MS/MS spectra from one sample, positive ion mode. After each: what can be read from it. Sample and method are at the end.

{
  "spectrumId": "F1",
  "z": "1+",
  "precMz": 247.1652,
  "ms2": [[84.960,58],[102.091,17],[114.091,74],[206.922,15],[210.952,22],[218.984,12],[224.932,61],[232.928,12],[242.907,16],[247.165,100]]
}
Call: Likely formula C11H22N2O4 ([M+H]+, ion C11H23N2O4+). Elutes at 0.3 min.

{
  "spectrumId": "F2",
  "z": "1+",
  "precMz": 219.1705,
  "ms2": [[84.960,25],[88.076,27,"C4H10NO+"],[98.975,14],[114.091,100,"C6H12NO+"],[116.986,16],[132.102,30,"C6H14NO2+"],[134.997,14],[190.952,13],[191.023,13],[219.170,62,"C10H23N2O3+ (precursor)"]]
}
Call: Likely formula C10H22N2O3 ([M+H]+, ion C10H23N2O3+). Elutes at 0.3 min.

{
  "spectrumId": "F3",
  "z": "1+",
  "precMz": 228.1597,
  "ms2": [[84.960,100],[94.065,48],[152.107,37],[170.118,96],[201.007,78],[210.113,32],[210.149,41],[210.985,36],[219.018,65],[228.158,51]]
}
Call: Tentative composition C12H22NO3+. Some main peaks are unassigned, so the spectrum may be mixed. Elutes at 0.3 min.

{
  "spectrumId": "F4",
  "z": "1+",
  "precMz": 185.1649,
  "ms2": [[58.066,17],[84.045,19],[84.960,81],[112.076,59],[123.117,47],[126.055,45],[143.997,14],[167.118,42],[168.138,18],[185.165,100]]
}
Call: Tentative composition C10H21N2O+. Elutes at 0.4 min.

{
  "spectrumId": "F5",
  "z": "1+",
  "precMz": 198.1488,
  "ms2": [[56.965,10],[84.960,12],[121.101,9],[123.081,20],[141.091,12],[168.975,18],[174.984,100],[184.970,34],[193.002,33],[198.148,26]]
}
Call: Composition C11H20NO2+; not identified further. Some main peaks are unassigned, so the spectrum may be mixed. Elutes at 0.4 min.

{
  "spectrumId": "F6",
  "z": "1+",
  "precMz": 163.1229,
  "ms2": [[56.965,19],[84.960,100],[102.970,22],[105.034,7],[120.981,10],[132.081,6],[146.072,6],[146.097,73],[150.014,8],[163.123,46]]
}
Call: Tentative composition C10H15N2+. Some main peaks are unassigned, so the spectrum may be mixed. Elutes at 0.4 min.

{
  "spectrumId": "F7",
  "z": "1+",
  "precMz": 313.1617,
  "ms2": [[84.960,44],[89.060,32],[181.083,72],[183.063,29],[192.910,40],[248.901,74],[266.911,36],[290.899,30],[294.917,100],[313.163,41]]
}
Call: Fragments with one fitting formula: 89.060 C4H9O2+. Often a marker: 89.060 (polyethylene glycol unit); isomers are possible. Elutes at 1.5 min.

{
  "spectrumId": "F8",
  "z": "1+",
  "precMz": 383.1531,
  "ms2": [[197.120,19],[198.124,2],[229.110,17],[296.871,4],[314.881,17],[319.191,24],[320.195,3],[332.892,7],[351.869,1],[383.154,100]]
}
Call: Candidate ion formulas, none certain: C20H23N4O2S+ (score 0.24, explains 45%). Elutes at 2.1 min.

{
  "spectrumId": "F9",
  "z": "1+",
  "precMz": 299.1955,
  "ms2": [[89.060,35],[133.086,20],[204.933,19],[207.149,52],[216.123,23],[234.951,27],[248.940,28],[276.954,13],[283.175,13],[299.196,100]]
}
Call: Fragments with one fitting formula: 133.086 C6H13O3+, 89.060 C4H9O2+. Often a marker: 133.086 (polyethylene glycol unit), 89.060 (polyethylene glycol unit); isomers are possible. Elutes at 2.5 min.

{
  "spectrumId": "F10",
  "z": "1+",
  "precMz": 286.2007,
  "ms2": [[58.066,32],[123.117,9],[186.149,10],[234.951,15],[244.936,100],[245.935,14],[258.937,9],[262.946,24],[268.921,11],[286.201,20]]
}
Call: Tentative composition C15H28NO4+. A better scan would help confirm this. Some main peaks are unassigned, so the spectrum may be mixed. Elutes at 2.8 min.

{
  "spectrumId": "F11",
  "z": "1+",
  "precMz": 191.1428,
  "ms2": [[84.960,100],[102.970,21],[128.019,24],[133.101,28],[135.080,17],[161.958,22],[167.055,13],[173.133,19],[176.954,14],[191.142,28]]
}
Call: Composition C13H19O+; not identified further. Another ion of the same compound would help confirm this. Some main peaks are unassigned, so the spectrum may be mixed. Elutes at 3.0 min.

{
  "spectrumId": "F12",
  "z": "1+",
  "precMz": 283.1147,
  "ms2": [[81.070,2,"C6H9+"],[84.960,2],[89.060,27,"C4H9O2+"],[133.086,12,"C6H13O3+"],[135.117,2,"C10H15+"],[177.112,3,"C8H17O4+"],[232.928,4],[236.948,5],[259.965,5],[283.114,100,"C12H20NaO6+ (precursor)"]]
}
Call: Likely formula C12H20O6 ([M+Na]+, ion C12H20NaO6+). Elutes at 3.0 min.

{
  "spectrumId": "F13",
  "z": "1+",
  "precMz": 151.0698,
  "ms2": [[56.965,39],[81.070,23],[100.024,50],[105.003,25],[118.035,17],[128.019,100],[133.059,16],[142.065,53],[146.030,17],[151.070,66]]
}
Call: Mass differences fit H2O to 133.059. Elutes at 3.0 min.

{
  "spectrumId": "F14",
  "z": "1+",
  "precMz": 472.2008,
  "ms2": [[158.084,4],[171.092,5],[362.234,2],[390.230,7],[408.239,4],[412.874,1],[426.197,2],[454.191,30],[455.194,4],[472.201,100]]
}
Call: Candidate ion formulas, none certain: C23H30N5O4S+ (score 0.23, explains 76%). Mass differences fit H2O to 454.191. Fragments with one fitting formula: 171.092 C11H11N2+. Elutes at 3.0 min.

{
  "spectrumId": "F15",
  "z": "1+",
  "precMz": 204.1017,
  "ms2": [[56.965,9],[84.044,21,"C4H6NO+"],[84.960,22],[94.065,30,"C6H8N+"],[111.044,100,"C6H7O2+"],[126.055,46,"C6H8NO2+"],[142.065,11,"C10H8N+"],[151.070,49],[160.075,24,"C10H10NO+"],[204.102,14,"C12H14NO2+ (precursor)"]]
}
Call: Likely formula C12H13NO2 ([M+H]+, ion C12H14NO2+). Elutes at 3.0 min.
Candidates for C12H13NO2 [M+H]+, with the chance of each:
- 3-[(phenylamino)methylidene]pentane-2,4-dione, CC(=O)C(=CNc1ccccc1)C(C)=O (0.14)
- not listed (0.86)

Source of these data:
Acquired on: Q Exactive
Study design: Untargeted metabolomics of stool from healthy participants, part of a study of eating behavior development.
Sample: run type: blank; method: C18 RP-UHPLC, Q Exactive, positive mode
Dataset: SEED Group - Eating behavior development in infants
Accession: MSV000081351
